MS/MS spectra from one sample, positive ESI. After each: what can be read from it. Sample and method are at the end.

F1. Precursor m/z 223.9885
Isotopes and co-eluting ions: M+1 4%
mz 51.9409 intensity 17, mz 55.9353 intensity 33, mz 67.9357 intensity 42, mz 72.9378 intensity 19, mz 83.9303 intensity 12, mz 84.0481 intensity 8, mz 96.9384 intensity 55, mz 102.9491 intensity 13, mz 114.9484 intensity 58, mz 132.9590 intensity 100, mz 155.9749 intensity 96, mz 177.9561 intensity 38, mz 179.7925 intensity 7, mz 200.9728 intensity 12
Likely inorganic or metal-containing ion. Confidence 0.80. Elutes at 0.9 min. CE 60.

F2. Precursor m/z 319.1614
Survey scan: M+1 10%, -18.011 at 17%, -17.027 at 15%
mz 60.0565 intensity 15, mz 68.0503 intensity 2, mz 69.0345 intensity 5 [C4H5O+], mz 70.0659 intensity 100 [C4H8N+], mz 71.0499 intensity 2, mz 72.0815 intensity 3, mz 84.0450 intensity 2, mz 84.0816 intensity 10 [C5H10N+], mz 114.0666 intensity 6 [C4H8N3O+], mz 116.0709 intensity 11 [C5H10NO2+], mz 130.0978 intensity 5 [C5H12N3O+ (C7H11NO5 lost)], mz 132.1019 intensity 4 [C6H14NO2+ (C6H9N3O4 lost)], mz 158.0927 intensity 2, mz 175.1196 intensity 9 [C6H15N4O2+ (C6H8O4 lost)], mz 204.0977 intensity 7, mz 301.1505 intensity 9, mz 319.1617 intensity 20 [precursor]
C12H23N4O6+; most likely C12H22N4O6 as [M+H]+. No structure assigned. A better scan would help confirm this. Confidence 0.76. Elutes at 1.4 min. CE 60.
Structure candidates for C12H22N4O6 [M+H]+, most likely first: Imidazolone A, NC(CCCN=C1NC(=O)C(CC(O)C(O)CO)N1)C(=O)O (19%); NC1=NC(CC(O)C(O)CO)C(=O)N1CCCC(N)C(=O)O (9%); NC(CCCN=C1NC(C(=O)O)CC(C(O)CO)N1)C(=O)O (in silico) (3%); none of these (69%)

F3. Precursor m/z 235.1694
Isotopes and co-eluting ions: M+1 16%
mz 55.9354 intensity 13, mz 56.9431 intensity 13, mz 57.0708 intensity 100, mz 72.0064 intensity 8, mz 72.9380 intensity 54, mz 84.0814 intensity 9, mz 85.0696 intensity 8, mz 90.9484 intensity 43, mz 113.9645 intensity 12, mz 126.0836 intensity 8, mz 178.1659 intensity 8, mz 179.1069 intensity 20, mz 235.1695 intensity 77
C15H23O2+; most likely C15H22O2 as [M+H]+. No structure assigned. Elutes at 1.8 min. CE 60.

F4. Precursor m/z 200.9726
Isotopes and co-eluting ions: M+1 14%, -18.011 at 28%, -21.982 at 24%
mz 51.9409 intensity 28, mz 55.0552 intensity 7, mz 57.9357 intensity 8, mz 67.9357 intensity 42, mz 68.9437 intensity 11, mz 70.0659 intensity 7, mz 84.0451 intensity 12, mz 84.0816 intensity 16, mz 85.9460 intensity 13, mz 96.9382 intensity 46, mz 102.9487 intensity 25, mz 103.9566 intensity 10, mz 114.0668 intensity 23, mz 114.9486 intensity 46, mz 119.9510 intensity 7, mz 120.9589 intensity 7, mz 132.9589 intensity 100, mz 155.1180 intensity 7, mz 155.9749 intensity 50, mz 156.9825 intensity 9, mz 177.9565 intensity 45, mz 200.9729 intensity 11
Likely inorganic or metal-containing ion. Confidence 0.80. Elutes at 1.6 min. CE 60.

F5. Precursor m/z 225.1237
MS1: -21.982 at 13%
mz 55.9353 intensity 4, mz 56.0505 intensity 12 [C3H6N+ (C8H11NO3 lost)], mz 58.0659 intensity 2, mz 66.9571 intensity 2, mz 67.0550 intensity 5 [C5H7+ (C6H10N2O3 lost)], mz 67.9358 intensity 3, mz 72.9381 intensity 4, mz 84.0815 intensity 100 [C5H10N+ (C6H7NO3 lost)], mz 90.9484 intensity 4, mz 96.0450 intensity 11 [C5H6NO+ (C6H11NO2 lost)], mz 130.0864 intensity 18 [C6H12NO2+ (C5H5NO lost)], mz 133.9601 intensity 3, mz 213.8856 intensity 4
Composition C11H17N2O3+; not identified further. Confidence 1.00. Elutes at 1.6 min. CE 60.
Structure candidates, most likely first: 2-amino-6-(3-hydroxypyridin-1-ium-1-yl)hexanoic acid, NC(CCCC[n+]1cccc(O)c1)C(=O)O as [M]+ (22%); NC(CCCCn1ccc(=O)cc1)C(=O)O as [M+H]+ (in silico) (6%); none of these (72%)

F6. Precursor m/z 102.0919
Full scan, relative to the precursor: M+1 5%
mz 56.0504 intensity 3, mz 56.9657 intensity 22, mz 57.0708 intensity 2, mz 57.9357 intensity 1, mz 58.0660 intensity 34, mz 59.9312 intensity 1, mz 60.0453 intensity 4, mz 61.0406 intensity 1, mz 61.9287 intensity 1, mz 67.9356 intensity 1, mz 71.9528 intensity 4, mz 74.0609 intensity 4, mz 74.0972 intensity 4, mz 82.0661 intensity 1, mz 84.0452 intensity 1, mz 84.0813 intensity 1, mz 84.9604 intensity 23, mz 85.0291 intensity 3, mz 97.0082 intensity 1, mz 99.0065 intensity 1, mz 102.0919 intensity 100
Composition C5H12NO+; not identified further. Elutes at 0.9 min. CE 60.

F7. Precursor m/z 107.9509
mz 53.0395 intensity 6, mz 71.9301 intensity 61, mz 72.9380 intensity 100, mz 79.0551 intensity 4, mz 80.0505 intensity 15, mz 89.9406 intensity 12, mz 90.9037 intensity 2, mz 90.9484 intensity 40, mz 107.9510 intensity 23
Likely inorganic or metal-containing ion. Confidence 0.80. Elutes at 1.8 min. CE 60.

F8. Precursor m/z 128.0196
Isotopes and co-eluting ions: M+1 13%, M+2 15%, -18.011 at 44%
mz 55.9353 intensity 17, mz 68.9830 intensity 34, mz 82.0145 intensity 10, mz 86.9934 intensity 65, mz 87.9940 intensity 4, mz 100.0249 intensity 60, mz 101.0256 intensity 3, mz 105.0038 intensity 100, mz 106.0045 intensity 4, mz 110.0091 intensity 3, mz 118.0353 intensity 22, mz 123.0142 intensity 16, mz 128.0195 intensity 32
Probably not a sample metabolite as such: magnesium adduct ion, MgC3H6NO3+. Confidence 0.73. Elutes at 0.9 min. CE 60.

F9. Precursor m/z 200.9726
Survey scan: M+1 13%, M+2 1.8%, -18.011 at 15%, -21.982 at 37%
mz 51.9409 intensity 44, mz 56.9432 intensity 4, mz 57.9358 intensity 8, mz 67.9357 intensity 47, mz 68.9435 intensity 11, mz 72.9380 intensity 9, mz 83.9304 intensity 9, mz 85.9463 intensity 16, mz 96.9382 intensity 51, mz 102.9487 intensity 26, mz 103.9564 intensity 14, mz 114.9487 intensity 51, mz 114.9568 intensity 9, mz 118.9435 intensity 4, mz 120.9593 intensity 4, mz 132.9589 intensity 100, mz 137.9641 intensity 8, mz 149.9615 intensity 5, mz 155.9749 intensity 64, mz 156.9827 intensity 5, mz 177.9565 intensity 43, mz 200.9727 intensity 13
Likely inorganic or metal-containing ion. Confidence 0.80. Elutes at 0.8 min. CE 60.

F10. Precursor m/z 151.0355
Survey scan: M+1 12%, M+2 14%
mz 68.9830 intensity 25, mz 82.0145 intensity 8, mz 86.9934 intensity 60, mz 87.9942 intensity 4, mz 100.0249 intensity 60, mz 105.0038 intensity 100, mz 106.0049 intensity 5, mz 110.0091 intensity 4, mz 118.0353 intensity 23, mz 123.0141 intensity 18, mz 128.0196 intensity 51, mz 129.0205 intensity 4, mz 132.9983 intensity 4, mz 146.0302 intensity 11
Probably not a sample metabolite as such: magnesium adduct ion, MgC5H7N2O2+. Confidence 0.79. Elutes at 1.2 min. CE 60.

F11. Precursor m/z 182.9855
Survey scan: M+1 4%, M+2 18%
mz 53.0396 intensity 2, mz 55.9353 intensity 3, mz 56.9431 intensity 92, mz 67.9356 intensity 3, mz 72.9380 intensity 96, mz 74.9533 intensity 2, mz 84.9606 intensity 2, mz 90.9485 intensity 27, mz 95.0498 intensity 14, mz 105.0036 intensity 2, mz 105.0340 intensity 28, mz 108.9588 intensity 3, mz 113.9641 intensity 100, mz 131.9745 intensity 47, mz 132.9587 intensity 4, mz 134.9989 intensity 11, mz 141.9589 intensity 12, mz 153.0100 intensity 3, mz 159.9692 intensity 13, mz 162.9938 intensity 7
Likely inorganic or metal-containing ion. Confidence 0.80. Elutes at 1.0 min. CE 60.

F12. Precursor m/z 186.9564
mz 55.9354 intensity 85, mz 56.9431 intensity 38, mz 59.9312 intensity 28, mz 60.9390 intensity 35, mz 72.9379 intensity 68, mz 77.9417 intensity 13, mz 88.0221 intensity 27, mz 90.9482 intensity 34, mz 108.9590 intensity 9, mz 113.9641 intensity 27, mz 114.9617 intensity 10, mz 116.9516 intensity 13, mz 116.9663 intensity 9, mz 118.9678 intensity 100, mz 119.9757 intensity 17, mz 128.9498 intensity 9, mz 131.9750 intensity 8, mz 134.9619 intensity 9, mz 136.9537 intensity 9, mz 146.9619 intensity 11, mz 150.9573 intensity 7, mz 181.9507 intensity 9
Likely inorganic or metal-containing ion. Confidence 0.80. The spectrum may be mixed. Elutes at 0.9 min. CE 60.

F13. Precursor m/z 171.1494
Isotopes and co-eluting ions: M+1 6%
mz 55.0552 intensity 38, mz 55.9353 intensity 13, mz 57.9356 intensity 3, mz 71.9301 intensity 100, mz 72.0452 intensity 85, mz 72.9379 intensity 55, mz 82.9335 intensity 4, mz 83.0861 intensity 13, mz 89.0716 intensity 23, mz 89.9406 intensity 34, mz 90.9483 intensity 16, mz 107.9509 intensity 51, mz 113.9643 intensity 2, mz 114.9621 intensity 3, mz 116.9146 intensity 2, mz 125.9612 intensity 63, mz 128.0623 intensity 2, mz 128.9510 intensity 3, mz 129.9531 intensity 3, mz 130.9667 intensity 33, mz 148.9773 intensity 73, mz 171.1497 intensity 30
Ion formula probably C9H19N2O+. Much of the strong signal is not assigned to this ion. Elutes at 0.8 min. CE 60.

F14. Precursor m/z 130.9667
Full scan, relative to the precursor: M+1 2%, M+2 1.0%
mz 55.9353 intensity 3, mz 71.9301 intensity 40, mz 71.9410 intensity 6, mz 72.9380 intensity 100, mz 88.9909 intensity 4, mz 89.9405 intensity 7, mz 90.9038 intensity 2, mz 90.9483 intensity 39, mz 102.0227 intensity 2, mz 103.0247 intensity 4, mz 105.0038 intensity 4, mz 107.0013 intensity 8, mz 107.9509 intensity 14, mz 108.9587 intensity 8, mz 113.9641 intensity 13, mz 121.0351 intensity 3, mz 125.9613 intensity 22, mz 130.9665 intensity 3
Likely inorganic or metal-containing ion. Confidence 0.80. Elutes at 0.9 min. CE 60.

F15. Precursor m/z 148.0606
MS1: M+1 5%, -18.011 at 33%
mz 56.0504 intensity 18 [C3H6N+ (C2H4O4 lost)], mz 58.0660 intensity 4 [C3H8N+ (C2H2O4 lost)], mz 60.0817 intensity 18 [C3H10N+ (C2O4 lost)], mz 65.0395 intensity 6, mz 67.0550 intensity 3, mz 71.9302 intensity 7, mz 72.9380 intensity 6, mz 84.0452 intensity 100 [C4H6NO+ (CH2O2 + H2O lost)], mz 85.0292 intensity 3, mz 85.0483 intensity 3, mz 85.0656 intensity 6, mz 89.9404 intensity 3, mz 102.0555 intensity 15 [C4H8NO2+ (CH2O2 lost)], mz 107.9509 intensity 4, mz 125.9612 intensity 4, mz 130.0502 intensity 9 [C5H8NO3+ (H2O lost)], mz 130.9667 intensity 2, mz 148.0606 intensity 2 [precursor]
[M+H]+ of C5H9NO4, probably glutamic acid, NC(CCC(=O)O)C(=O)O. Confidence 0.90. Elutes at 1.5 min. CE 60.
Structure candidates for C5H9NO4 [M+H]+, most likely first: glutamic acid, NC(CCC(=O)O)C(=O)O (90%); none of these (10%)

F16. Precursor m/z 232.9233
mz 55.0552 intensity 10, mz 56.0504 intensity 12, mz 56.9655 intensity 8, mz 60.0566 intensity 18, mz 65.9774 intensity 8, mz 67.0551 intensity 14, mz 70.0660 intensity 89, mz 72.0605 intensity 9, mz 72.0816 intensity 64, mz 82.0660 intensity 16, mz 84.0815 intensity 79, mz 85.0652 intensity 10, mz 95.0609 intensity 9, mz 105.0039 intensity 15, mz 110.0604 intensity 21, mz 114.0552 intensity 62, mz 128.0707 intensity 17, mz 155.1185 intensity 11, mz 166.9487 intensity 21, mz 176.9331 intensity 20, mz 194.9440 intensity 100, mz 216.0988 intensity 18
Not annotated. The spectrum may be mixed. Elutes at 1.2 min. CE 60.

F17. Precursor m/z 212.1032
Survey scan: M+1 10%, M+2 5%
mz 68.0503 intensity 22 [C4H6N+ (C5H8N2O3 lost)], mz 72.9379 intensity 18, mz 81.0454 intensity 3, mz 82.0658 intensity 3, mz 83.0610 intensity 3, mz 90.9483 intensity 3, mz 95.0609 intensity 34 [C5H7N2+ (C4H7NO3 lost)], mz 96.0688 intensity 48, mz 97.0768 intensity 3, mz 107.0607 intensity 8 [C6H7N2+ (C3H7NO3 lost)], mz 109.0765 intensity 100 [C6H9N2+ (C3H5NO3 lost)], mz 113.9640 intensity 6, mz 124.0872 intensity 6 [C6H10N3+ (C3H4O3 lost)], mz 126.1029 intensity 3, mz 131.9740 intensity 3, mz 135.0560 intensity 2, mz 153.0659 intensity 11 [C7H9N2O2+ (C2H5NO lost)], mz 168.1125 intensity 6, mz 170.0926 intensity 6 [C7H12N3O2+ (C2H2O lost)], mz 170.9147 intensity 3, mz 188.9252 intensity 13, mz 212.1036 intensity 29 [precursor]
[M+H]+ of C9H13N3O3, probably N-Acetyl-3-methylhistidine, CC(=O)NC(Cc1cncn1C)C(=O)O. Confidence 0.77. Elutes at 1.7 min. CE 60.
Structure candidates for C9H13N3O3 [M+H]+, most likely first: N-Acetyl-3-methylhistidine, CC(=O)NC(Cc1cncn1C)C(=O)O (77%); N-Acetyl-1-methyl-histidine, CC(=O)NC(Cc1cn(C)cn1)C(=O)O (3%); none of these (20%)

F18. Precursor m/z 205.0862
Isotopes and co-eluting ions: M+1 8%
mz 55.9353 intensity 17, mz 56.9431 intensity 4, mz 57.0708 intensity 11 [C4H9+ (C8H4O3 lost)], mz 65.0395 intensity 46 [C5H5+ (C7H8O3 lost)], mz 72.9380 intensity 12, mz 90.9481 intensity 5, mz 93.0340 intensity 4 [C6H5O+ (C6H8O2 lost)], mz 107.9511 intensity 2, mz 111.0445 intensity 9 [C6H7O2+ (C6H6O lost)], mz 113.9638 intensity 3, mz 121.0287 intensity 30 [C7H5O2+ (C5H8O lost)], mz 121.0396 intensity 10, mz 125.9620 intensity 2, mz 149.0236 intensity 100 [C8H5O3+ (C4H8 lost)], mz 163.9411 intensity 3, mz 186.1942 intensity 2
Tentatively Monobutyl phthalate, CCCCOC(=O)c1ccccc1C(=O)O (C12H14O4, [M+H-H2O]+). Confidence 0.60. Elutes at 0.8 min. CE 60.
Structure candidates for C12H14O4 [M+H-H2O]+, most likely first: Monobutyl phthalate, CCCCOC(=O)c1ccccc1C(=O)O (60%); none of these (40%)

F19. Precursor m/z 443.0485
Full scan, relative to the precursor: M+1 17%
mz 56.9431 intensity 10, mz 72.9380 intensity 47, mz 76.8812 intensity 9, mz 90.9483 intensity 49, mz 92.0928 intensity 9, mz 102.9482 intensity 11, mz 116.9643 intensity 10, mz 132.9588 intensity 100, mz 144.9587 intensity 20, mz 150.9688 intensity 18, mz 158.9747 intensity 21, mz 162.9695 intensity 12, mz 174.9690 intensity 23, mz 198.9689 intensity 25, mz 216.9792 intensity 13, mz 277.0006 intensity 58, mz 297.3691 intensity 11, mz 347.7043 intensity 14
Likely inorganic or metal-containing ion. Confidence 0.80. Elutes at 1.7 min. CE 60.

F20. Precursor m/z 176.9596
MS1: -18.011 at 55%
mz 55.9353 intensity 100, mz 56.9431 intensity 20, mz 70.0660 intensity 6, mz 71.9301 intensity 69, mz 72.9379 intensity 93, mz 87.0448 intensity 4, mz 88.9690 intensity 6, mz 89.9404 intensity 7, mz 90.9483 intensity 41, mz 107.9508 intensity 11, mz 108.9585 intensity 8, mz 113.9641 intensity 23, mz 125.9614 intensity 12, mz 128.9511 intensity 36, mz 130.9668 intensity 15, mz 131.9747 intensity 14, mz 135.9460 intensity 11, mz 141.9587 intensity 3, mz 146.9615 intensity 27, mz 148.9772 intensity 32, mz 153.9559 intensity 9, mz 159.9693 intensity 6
Likely inorganic or metal-containing ion. Confidence 0.80. Elutes at 1.7 min. CE 60.

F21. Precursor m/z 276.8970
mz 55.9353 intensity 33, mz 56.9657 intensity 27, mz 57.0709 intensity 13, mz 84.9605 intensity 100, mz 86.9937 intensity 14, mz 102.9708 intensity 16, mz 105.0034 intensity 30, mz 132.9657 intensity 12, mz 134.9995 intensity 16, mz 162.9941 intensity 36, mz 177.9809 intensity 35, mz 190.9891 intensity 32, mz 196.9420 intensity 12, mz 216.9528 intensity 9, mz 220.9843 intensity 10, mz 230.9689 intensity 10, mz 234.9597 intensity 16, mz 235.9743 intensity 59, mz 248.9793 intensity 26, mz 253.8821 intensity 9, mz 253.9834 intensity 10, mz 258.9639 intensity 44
Likely inorganic or metal-containing ion. Confidence 0.80. Elutes at 1.0 min. CE 60.

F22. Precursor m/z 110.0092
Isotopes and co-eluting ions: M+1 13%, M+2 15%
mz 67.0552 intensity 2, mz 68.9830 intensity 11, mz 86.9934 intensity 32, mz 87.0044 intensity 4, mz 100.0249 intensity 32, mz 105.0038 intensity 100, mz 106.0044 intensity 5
Probably not a sample metabolite as such: magnesium adduct ion, MgC3H4NO2+. Confidence 0.97. Elutes at 0.9 min. CE 60.

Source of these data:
Organism or sample type: Rattus norvegicus
MS platform: Thermo Q Exactive Orbitrap
Treatment: normal saline (CCl4 model control)
Time: 2 weeks
Health: CCl4-induced liver fibrosis
Material: feces
Sample: sample source: normal saline
Data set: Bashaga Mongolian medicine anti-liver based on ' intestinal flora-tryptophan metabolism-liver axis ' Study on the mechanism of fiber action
